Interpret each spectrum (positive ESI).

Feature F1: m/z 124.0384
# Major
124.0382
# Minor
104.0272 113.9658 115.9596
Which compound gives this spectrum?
Composition C6H6NO2+; not identified further. A better scan would help confirm this. It comes off at 6.1 min.

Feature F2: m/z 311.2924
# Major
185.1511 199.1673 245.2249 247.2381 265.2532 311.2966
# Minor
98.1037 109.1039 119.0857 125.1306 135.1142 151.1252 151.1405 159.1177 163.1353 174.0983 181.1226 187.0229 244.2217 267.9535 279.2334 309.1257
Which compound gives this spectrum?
Tentatively the lipid FA 18:1 ethyl ester (C20H38O2, [M+H]+). Much of the strong signal is not assigned to this ion. It comes off at 7.5 min.

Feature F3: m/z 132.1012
# Major
86.0967 [C5H12N+ loss of CH2O2] 132.1002 [precursor]
# Minor
79.0191 101.0250 109.0197 112.0248 113.9628 118.9435 121.0061 121.0340 122.8425
What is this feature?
C6H14NO2+; most likely C6H13NO2 as [M+H]+. No structure assigned. A better scan would help confirm this. It comes off at 7.3 min.
Ranked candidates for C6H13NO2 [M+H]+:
Isoleucine, CCC(C)C(N)C(=O)O 14%
Leucine, CC(C)CC(N)C(=O)O 5%
something else 81%

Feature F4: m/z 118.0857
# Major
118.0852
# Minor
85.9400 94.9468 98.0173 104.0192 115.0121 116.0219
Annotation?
Tentative composition C5H12NO2+. It comes off at 7.1 min.

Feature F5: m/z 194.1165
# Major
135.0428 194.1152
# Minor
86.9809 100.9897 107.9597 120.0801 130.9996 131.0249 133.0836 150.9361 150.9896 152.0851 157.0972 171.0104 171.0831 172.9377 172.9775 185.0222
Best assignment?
Tentative composition C11H16NO2+. A better scan would help confirm this. It comes off at 7.2 min.

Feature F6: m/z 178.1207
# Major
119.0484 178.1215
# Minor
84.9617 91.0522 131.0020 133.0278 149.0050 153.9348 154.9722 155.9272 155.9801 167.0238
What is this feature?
Tentative composition C11H16NO+. A better scan would help confirm this. It comes off at 7.3 min.

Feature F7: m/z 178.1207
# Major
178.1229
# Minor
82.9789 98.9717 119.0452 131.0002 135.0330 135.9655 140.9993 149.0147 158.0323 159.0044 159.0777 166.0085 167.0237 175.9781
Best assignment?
Tentative composition C11H16NO+. A better scan would help confirm this. It comes off at 6.7 min.

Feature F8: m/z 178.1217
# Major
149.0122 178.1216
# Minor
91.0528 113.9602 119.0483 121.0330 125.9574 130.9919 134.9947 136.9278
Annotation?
Composition C11H16NO+; not identified further. A better scan would help confirm this. It comes off at 6.2 min.

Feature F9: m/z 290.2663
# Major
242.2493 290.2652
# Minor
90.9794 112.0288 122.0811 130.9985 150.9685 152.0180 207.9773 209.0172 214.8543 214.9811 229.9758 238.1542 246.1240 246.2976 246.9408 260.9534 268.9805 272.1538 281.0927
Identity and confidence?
Tentative composition C16H36NO3+. A better scan would help confirm this. It comes off at 5.8 min.

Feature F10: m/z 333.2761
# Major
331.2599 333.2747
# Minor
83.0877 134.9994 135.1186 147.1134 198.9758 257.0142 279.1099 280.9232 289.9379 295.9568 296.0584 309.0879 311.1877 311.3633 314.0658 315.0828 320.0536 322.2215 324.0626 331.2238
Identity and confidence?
Tentative composition C20H38NaO2+. Another ion of the same compound would help confirm this. It comes off at 6.6 min.

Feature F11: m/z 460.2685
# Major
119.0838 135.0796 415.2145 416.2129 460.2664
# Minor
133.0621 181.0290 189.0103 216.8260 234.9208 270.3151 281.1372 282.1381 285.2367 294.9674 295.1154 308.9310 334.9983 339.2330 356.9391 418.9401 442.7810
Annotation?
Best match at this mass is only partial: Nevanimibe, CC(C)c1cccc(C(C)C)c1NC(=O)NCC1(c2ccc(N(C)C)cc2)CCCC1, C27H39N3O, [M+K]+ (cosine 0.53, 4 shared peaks). It comes off at 6.5 min.

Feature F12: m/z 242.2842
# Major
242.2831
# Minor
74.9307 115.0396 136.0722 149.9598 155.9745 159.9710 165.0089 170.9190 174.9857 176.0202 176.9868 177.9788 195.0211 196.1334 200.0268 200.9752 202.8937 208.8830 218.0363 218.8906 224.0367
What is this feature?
Tentative composition C16H36N+. It comes off at 7.6 min.

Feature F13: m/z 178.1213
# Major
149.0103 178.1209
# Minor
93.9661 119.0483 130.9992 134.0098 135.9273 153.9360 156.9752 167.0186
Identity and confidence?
Composition C11H16NO+; not identified further. A better scan would help confirm this. It comes off at 7.8 min.

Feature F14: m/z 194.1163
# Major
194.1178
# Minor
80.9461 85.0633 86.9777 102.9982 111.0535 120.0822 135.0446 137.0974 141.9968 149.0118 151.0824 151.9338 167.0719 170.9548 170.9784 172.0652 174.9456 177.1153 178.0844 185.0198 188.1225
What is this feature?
Tentative composition C11H16NO2+. A better scan would help confirm this. It comes off at 6.7 min.

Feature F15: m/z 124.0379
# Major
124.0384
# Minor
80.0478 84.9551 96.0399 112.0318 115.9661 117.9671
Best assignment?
Tentative composition C6H6NO2+. A better scan would help confirm this. It comes off at 7.2 min.

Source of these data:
MS platform: maXis
Study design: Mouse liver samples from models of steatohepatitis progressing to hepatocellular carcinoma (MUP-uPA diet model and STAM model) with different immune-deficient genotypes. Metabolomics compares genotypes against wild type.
Run type: blank
Data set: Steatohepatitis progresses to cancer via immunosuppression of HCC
